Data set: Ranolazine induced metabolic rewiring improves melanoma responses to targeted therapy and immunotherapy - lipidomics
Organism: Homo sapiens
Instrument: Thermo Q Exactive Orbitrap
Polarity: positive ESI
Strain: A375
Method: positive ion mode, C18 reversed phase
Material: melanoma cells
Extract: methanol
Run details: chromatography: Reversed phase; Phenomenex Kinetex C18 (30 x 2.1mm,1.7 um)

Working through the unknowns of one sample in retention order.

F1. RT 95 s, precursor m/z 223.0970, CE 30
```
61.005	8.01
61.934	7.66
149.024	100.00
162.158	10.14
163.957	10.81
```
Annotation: [M+H]+ of C12H14O4; a weak lead is Diethyl phthalate, CCOC(=O)c1ccccc1C(=O)OCC or something close to it. The spectrum may be mixed.
Peaks:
m/z 149.024 C8H5O3+ (loss of C4H10O)
Possible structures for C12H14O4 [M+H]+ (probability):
48% Diethyl phthalate, CCOC(=O)c1ccccc1C(=O)OCC
52% not listed

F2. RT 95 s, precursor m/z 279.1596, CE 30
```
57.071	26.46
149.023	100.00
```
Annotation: [M+H]+ of C16H22O4; a weak lead is Diisobutyl phthalate, CC(C)COC(=O)c1ccccc1C(=O)OCC(C)C or something close to it. Class: Benzene and substituted derivatives.
Peaks:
m/z 149.023 C8H5O3+
m/z 57.071 C4H9+
Possible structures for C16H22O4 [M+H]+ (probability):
30% Dibutyl phthalate, CCCCOC(=O)c1ccccc1C(=O)OCCCC
12% Diisobutyl phthalate, CC(C)COC(=O)c1ccccc1C(=O)OCC(C)C
5% MEHP, CCCCC(CC)COC(=O)c1ccccc1C(=O)O
53% not listed

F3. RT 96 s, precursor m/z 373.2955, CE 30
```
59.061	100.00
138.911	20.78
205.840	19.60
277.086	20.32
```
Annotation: The ion is C21H41O5+. A better scan would help confirm this. Some main peaks are unassigned, so the spectrum may be mixed. The spectrum may be mixed.

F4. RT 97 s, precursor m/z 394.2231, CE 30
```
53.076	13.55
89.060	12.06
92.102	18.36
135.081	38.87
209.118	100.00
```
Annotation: Likely Bisphenol A bis(2,3-dihydroxypropyl) ether, CC(C)(c1ccc(OCC(O)CO)cc1)c1ccc(OCC(O)CO)cc1 or a close isomer (C21H28O6, [M+NH4]+). Class: Benzene and substituted derivatives.
Peaks:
m/z 209.118 C12H17O3+
m/z 135.081 C9H11O+
Possible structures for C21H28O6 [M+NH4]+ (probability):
46% Bisphenol A bis(2,3-dihydroxypropyl) ether, CC(C)(c1ccc(OCC(O)CO)cc1)c1ccc(OCC(O)CO)cc1
54% not listed

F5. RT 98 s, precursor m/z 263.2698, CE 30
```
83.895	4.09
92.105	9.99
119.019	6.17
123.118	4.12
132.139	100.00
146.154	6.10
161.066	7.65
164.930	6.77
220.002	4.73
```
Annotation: Tentative composition C14H35N2O2+.
Peaks:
m/z 146.154 C8H20NO+
m/z 132.139 C7H18NO+
m/z 123.118 C9H15+

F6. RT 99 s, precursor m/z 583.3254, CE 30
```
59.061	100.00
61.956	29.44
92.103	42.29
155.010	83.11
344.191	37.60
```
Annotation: Tentative composition C27H52O11P+. A better scan would help confirm this. Some main peaks are unassigned, so the spectrum may be mixed.

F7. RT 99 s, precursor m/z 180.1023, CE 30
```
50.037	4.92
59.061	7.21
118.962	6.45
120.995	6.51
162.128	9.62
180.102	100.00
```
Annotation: Tentative composition C10H14NO2+.

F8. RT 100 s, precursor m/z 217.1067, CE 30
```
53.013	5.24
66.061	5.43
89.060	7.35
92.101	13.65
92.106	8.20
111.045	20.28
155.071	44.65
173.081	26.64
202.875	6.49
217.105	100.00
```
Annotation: Small ions: 111.045 C6H7O2+, 89.060 C4H9O2+. Possible markers: 89.060 (polyethylene glycol unit).

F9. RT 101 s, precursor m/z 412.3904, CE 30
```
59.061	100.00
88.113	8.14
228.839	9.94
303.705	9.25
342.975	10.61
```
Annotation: Candidate ion formulas, none certain: C24H50N3O2+, score 0.54. The first would be C24H49N3O2 as [M+H]+. If C24H50N3O2+: fragment formulas: 88.113 C5H14N+, 59.061 C2H7N2+.

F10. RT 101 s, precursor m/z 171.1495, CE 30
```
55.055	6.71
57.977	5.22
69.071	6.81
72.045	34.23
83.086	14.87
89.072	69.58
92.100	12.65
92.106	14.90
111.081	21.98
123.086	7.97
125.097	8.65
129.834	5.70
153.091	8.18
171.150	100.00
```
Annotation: Tentatively 3-Cyclohexyl-1,1-dimethylurea, CN(C)C(=O)NC1CCCCC1 (C9H18N2O, [M+H]+). The spectrum may be mixed.
Peaks:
m/z 171.150 precursor
m/z 125.097 C8H13O+ (loss of CH6N2)
m/z 111.081 C7H11O+ (loss of C2H8N2)
m/z 89.072 C3H9N2O+ (loss of C6H10)
m/z 83.086 C6H11+ (loss of C3H8N2O)
m/z 72.045 C3H6NO+ (loss of C6H13N)
m/z 69.071 C5H9+
m/z 55.055 C4H7+
Possible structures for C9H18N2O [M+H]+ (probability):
62% 3-Cyclohexyl-1,1-dimethylurea, CN(C)C(=O)NC1CCCCC1
38% not listed

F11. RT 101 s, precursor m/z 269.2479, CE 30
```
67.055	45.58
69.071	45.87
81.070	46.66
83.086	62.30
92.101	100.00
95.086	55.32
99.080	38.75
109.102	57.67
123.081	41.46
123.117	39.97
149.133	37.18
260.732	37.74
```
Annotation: C17H33O2+; most likely C17H32O2 as [M+H]+. No structure assigned. The spectrum may be mixed.
Peaks:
m/z 123.117 C9H15+
m/z 123.081 C8H11O+
m/z 109.102 C8H13+
m/z 99.080 C6H11O+
m/z 95.086 C7H11+
m/z 83.086 C6H11+
m/z 81.070 C6H9+
m/z 69.071 C5H9+
m/z 67.055 C5H7+

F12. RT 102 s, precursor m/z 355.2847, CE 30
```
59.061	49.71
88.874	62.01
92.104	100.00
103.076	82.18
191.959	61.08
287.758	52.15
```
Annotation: Tentative composition C21H39O4+. Possibly formed in the source. Some main peaks are unassigned, so the spectrum may be mixed.

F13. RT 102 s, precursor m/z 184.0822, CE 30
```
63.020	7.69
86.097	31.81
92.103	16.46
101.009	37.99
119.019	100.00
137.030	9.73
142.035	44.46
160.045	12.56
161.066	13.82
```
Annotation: Neutral losses: C3H6 to 142.035. The spectrum may be mixed.

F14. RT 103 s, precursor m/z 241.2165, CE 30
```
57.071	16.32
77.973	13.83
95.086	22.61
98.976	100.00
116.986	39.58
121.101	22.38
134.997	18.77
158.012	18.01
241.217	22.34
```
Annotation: Small ions: 95.086 C7H11+. The spectrum may be mixed.

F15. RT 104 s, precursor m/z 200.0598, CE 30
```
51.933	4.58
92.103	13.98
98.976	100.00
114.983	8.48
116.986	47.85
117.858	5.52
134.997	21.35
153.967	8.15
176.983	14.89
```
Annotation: Reads as calcium adduct ion (CaC7H14NO3+).

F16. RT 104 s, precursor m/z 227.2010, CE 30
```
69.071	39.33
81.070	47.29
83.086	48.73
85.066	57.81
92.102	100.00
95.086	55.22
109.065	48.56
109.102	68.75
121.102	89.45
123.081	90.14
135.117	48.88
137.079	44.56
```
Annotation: C14H27O2+; most likely C14H26O2 as [M+H]+. No structure assigned. Class: Fatty Acyls. The spectrum may be mixed.
Peaks:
m/z 123.081 C8H11O+
m/z 121.102 C9H13+
m/z 109.102 C8H13+
m/z 109.065 C7H9O+
m/z 95.086 C7H11+
m/z 85.066 C5H9O+
m/z 83.086 C6H11+
m/z 81.070 C6H9+
m/z 69.071 C5H9+

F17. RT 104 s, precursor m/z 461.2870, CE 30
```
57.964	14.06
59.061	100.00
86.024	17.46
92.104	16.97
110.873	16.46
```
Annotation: Small ions: 86.024 C3H4NO2+, 59.061 C2H7N2+.

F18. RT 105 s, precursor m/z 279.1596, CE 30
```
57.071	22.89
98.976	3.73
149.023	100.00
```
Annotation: [M+H]+ of C16H22O4; a weak lead is Dibutyl phthalate, CCCCOC(=O)c1ccccc1C(=O)OCCCC or something close to it. Class: Benzene and substituted derivatives.
Peaks:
m/z 149.023 C8H5O3+
m/z 57.071 C4H9+
Possible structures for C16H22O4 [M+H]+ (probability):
55% Dibutyl phthalate, CCCCOC(=O)c1ccccc1C(=O)OCCCC
11% Diisobutyl phthalate, CC(C)COC(=O)c1ccccc1C(=O)OCC(C)C
34% not listed

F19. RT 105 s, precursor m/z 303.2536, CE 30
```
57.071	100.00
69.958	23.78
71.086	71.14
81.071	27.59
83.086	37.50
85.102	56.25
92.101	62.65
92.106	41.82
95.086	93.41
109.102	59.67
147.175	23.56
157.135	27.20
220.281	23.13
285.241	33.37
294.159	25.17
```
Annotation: C17H35O4+; most likely C17H34O4 as [M+H]+. No structure assigned. A better scan would help confirm this.
Peaks:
m/z 109.102 C8H13+
m/z 95.086 C7H11+
m/z 85.102 C6H13+
m/z 83.086 C6H11+
m/z 81.071 C6H9+
m/z 71.086 C5H11+
m/z 57.071 C4H9+

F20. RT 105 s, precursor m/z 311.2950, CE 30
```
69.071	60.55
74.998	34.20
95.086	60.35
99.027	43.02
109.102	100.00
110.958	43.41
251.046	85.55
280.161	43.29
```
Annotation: Tentative composition C20H39O2+. Some main peaks are unassigned, so the spectrum may be mixed. The spectrum may be mixed.

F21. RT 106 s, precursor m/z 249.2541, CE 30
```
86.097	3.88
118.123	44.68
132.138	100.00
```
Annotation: Small ions: 132.138 C7H18NO+, 118.123 C6H16NO+.

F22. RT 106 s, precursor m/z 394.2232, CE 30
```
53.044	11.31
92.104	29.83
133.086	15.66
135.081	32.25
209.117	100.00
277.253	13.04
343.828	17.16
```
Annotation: Likely Bisphenol A bis(2,3-dihydroxypropyl) ether, CC(C)(c1ccc(OCC(O)CO)cc1)c1ccc(OCC(O)CO)cc1 (C21H28O6, [M+NH4]+). A better scan would help confirm this.
Peaks:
m/z 209.117 C12H17O3+ from *C(C)(C)c1ccc(OCC(O)CO)cc1
m/z 135.081 C9H11O+
Possible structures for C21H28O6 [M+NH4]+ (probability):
78% Bisphenol A bis(2,3-dihydroxypropyl) ether, CC(C)(c1ccc(OCC(O)CO)cc1)c1ccc(OCC(O)CO)cc1
22% not listed

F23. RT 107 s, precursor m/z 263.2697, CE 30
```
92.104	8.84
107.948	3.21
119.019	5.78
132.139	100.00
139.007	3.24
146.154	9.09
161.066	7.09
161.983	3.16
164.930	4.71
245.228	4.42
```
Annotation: Tentative composition C14H35N2O2+.
Peaks:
m/z 146.154 C8H20NO+
m/z 132.139 C7H18NO+

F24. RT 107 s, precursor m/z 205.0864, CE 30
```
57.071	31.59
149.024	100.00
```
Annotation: Tentative composition C12H13O3+. Class: Benzene and substituted derivatives.
Peaks:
m/z 149.024 C8H5O3+ (loss of C4H8)
m/z 57.071 C4H9+
Possible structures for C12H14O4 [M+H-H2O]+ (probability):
30% Monobutyl phthalate, CCCCOC(=O)c1ccccc1C(=O)O
8% Diethyl phthalate, CCOC(=O)c1ccccc1C(=O)OCC
62% not listed

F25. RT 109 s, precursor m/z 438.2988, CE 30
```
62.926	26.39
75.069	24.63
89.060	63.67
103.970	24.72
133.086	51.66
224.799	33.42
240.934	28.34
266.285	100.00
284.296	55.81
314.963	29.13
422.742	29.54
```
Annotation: Tentatively the lipid LPE O-16:1 (C21H44NO6P, [M+H]+).
Peaks:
m/z 284.296 C18H38NO+
m/z 266.285 C18H36N+
